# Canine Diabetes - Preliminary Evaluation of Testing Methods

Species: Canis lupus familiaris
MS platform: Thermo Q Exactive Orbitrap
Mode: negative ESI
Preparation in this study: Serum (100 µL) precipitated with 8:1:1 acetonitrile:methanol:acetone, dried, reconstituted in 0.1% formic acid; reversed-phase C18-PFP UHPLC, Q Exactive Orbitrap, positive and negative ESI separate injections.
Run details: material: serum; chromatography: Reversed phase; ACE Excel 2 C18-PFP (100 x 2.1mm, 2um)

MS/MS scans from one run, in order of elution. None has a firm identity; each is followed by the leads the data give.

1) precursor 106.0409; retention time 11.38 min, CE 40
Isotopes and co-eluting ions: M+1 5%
64.0187 : 71 "C4H2N- (CH2N2 lost)", 65.0139 : 122 "C3HN2- (C2H3N lost)", 106.0409 : 1000 "precursor"
Assignment: C5H4N3-; most likely C5H5N3 as [M-H]-. No structure assigned.
Possible structures for C5H5N3 [M-H]- (probability): 2-(1-aminoethylidene)propanedinitrile, CC(N)=C(C#N)C#N (6%); CC(CC#N)=NC#N (in silico) (5%); not listed (89%)

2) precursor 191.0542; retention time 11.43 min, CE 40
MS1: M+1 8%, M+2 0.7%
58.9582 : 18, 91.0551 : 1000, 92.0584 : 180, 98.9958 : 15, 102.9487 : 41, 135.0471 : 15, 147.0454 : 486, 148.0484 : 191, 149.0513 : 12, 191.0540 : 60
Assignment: C10H8NO3-; most likely C10H9NO3 as [M-H]-. No structure assigned. The selected precursor is its M+1 isotope peak.

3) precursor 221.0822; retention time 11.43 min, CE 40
65.0077 : 228, 69.0344 : 296 "C4H5O-", 71.0498 : 1000 "C4H7O-", 100.1228 : 234, 113.9969 : 261, 121.0293 : 336 "C7H5O2-", 121.0985 : 226, 180.1570 : 282
Assignment: C12H13O4-; most likely C12H14O4 as [M-H]-. No structure assigned. Class: Benzene and substituted derivatives. This scan alone may not settle the call.
Possible structures for C12H14O4 [M-H]- (probability): Monobutyl phthalate, CCCCOC(=O)c1ccccc1C(=O)O (29%); not listed (71%)

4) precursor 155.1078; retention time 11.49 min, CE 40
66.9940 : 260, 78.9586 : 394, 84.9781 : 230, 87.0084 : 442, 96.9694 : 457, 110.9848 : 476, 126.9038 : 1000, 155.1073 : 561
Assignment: Ion formula probably C9H15O2-. This scan alone may not settle the call. Much of the strong signal is not assigned to this ion. The spectrum may be mixed.

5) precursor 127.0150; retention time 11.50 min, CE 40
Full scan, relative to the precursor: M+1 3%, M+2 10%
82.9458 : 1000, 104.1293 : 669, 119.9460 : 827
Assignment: Ion formula probably C4H3N2O3-.

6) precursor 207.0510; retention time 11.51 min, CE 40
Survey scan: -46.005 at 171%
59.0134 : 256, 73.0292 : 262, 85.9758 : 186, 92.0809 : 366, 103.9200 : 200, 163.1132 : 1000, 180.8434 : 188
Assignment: Ion formula probably C7H11O7-. Much of the strong signal is not assigned to this ion.

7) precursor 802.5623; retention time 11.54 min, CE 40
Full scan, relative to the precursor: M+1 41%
119.0392 : 154, 134.0229 : 165, 186.1214 : 165, 255.2332 : 273 "C16H31O2-", 279.2342 : 1000, 358.3624 : 162, 421.9826 : 166, 630.4016 : 195
Assignment: Likely the lipid PC 34:2 (C42H80NO8P, [M+HCOO]-). This scan alone may not settle the call.

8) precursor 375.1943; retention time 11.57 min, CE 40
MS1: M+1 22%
58.0732 : 23, 69.0766 : 24, 78.9586 : 1000 "O3P-", 96.9692 : 52 "H2O4P-", 102.9566 : 29, 176.8756 : 22, 189.9901 : 30, 248.2503 : 24, 339.0094 : 26, 375.1953 : 111 "precursor"
Assignment: C18H32O6P-; most likely C18H33O6P as [M-H]-. No structure assigned.

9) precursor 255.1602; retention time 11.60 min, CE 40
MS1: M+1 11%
52.0523 : 105, 58.0331 : 137, 185.1145 : 136, 211.1709 : 1000 "C13H23O2- (CO2 lost)", 245.0936 : 127, 255.1614 : 238 "precursor"
Assignment: C14H23O4-; most likely C14H24O4 as [M-H]-. No structure assigned.

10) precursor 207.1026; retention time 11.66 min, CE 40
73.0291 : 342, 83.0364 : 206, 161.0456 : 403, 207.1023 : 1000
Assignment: Ion formula probably C12H15O3-. The spectrum may be mixed.

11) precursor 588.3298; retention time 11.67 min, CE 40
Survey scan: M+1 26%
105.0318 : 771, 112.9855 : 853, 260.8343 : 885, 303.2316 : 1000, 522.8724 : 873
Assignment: Ion formula probably C29H51NO9P-. Much of the strong signal is not assigned to this ion.

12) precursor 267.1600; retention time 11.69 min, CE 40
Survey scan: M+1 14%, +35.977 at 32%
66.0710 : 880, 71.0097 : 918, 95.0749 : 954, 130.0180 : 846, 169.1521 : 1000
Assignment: Ion formula probably C15H23O4-. Much of the strong signal is not assigned to this ion.

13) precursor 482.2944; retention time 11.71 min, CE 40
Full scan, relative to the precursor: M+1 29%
79.9571 : 180, 80.9650 : 50 "HO3S-", 94.0562 : 43, 106.9803 : 44 "C2H3O3S-", 124.0072 : 47 "C2H6NO3S-", 370.6572 : 45, 482.2959 : 1000 "precursor"
Assignment: Likely Taurolithocholic acid, CC(CCC(=O)NCCS(=O)(=O)O)C1CCC2C3CCC4CC(O)CCC4(C)C3CCC12C or a close isomer (C26H45NO5S, [M-H]-).
Possible structures for C26H45NO5S [M-H]- (probability): CC(CCC(=O)O)C1CCC2C3CCC4CC(NCCS(=O)(=O)O)CCC4(C)C3CCC12C (16%); CC(CCC(=O)NCCS(=O)(=O)O)C1CCC2C3C(O)CC4CCCCC4(C)C3CCC12C (12%); Taurolithocholic acid, CC(CCC(=O)NCCS(=O)(=O)O)C1CCC2C3CCC4CC(O)CCC4(C)C3CCC12C (5%); not listed (67%)

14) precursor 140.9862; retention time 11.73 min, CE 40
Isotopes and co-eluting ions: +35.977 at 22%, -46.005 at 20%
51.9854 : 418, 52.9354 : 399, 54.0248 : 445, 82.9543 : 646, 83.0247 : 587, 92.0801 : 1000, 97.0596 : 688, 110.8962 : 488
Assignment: Reads as inorganic or metal-containing ion. This scan alone may not settle the call.

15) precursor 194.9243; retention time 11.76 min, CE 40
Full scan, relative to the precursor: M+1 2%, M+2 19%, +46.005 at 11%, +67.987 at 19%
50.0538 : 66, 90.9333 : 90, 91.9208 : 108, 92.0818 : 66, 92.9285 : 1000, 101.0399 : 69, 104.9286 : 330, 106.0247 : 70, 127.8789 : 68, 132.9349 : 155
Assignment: Reads as inorganic or metal-containing ion.
